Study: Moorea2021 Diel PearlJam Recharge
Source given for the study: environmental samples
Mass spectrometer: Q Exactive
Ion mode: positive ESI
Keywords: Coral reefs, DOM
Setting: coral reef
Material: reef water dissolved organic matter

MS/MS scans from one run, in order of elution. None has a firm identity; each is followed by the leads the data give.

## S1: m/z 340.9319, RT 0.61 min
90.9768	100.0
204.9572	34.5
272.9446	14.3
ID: Reads as inorganic or metal-containing ion.

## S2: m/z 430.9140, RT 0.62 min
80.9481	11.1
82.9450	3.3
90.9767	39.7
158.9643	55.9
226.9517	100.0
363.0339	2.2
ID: Reads as inorganic or metal-containing ion.

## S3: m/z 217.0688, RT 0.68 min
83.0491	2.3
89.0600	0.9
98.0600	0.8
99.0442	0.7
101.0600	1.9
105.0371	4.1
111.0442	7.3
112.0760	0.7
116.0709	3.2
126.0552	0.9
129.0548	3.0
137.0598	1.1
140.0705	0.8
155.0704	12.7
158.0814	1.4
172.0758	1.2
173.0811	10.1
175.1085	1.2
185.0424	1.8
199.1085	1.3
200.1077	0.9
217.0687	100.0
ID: Ion formula probably C7H14NaO6+. A better scan would help confirm this.

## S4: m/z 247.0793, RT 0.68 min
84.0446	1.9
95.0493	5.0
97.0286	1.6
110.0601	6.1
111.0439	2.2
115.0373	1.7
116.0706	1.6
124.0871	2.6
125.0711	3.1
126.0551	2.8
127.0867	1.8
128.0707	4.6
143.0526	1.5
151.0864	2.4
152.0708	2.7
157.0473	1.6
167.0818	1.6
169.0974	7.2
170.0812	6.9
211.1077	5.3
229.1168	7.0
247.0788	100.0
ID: Ion formula probably C8H16NaO7+. A better scan would help confirm this.

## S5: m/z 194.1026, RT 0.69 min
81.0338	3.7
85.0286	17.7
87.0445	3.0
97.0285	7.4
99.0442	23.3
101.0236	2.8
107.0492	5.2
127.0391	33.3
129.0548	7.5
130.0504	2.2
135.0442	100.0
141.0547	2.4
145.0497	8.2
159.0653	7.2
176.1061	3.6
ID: Ion formula probably C7H16NO5+.

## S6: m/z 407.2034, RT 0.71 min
86.0605	10.1 [C4H8NO+]
97.0287	10.4 [C5H5O2+]
110.0604	9.0 [C6H8NO+]
114.0547	10.2 [C5H8NO2+]
128.0708	10.6 [C6H10NO2+]
132.0656	9.2 [C5H10NO3+]
137.0598	18.0 [C8H9O2+]
154.0865	10.0 [C8H12NO2+]
158.0816	7.1 [C7H12NO3+]
170.0810	7.9 [C8H12NO3+]
172.0968	24.8 [C8H14NO3+]
191.0698	8.9 [C11H11O3+]
244.1179	13.3 [C11H18NO5+ (loss of C6H13NO4)]
267.1335	7.8
285.1441	11.2 [C13H21N2O5+ (loss of C4H10O4)]
286.1297	11.5 [C13H20NO6+ (loss of C4H11NO3)]
303.1557	39.3 [C13H23N2O6+ (loss of C4H8O3)]
321.1659	87.2 [C13H25N2O7+ (loss of C4H6O2)]
353.1720	9.0 [C17H25N2O6+ (loss of 3 H2O)]
371.1810	9.8 [C17H27N2O7+ (loss of 2 H2O)]
389.1927	100.0 [C17H29N2O8+ (loss of H2O)]
407.2024	65.4 [C17H31N2O9+ precursor]
ID: Ion formula probably C17H31N2O9+. A better scan would help confirm this.

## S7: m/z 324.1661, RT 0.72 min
85.0284	18.6 [C4H5O2+]
87.0443	33.3 [C4H7O2+]
88.0758	18.8 [C4H10NO+]
97.0646	18.1 [C6H9O+]
98.0603	18.3 [C5H8NO+]
112.0756	16.9 [C6H10NO+]
116.0708	16.2 [C5H10NO2+]
121.0285	26.6 [C7H5O2+]
126.0550	20.1 [C6H8NO2+ (loss of C7H18O6)]
130.0863	59.5 [C6H12NO2+ (loss of C7H14O6)]
138.0560	16.9 [C7H8NO2+ (loss of C6H18O6)]
144.1022	21.1 [C7H14NO2+ (loss of C6H12O6)]
146.0815	30.9 [C6H12NO3+ (loss of C7H14O5)]
160.0967	30.7 [C7H14NO3+ (loss of C6H12O5)]
178.1074	28.6 [C7H16NO4+ (loss of C6H10O4)]
182.0814	17.9
203.1071	15.6
274.1287	20.9 [C12H20NO6+ (loss of CH6O2)]
280.1653	26.6
292.1392	100.0 [C12H22NO7+ (loss of CH4O)]
306.1182	16.0
306.1526	73.4
ID: C13H26NO8+; most likely C13H25NO8 as [M+H]+. No structure assigned.

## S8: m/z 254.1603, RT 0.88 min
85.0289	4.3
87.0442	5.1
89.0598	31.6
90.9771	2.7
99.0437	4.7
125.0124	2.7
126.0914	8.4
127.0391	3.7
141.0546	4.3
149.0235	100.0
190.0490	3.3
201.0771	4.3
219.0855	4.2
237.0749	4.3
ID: Small ions: 89.0598 C4H9O2+.
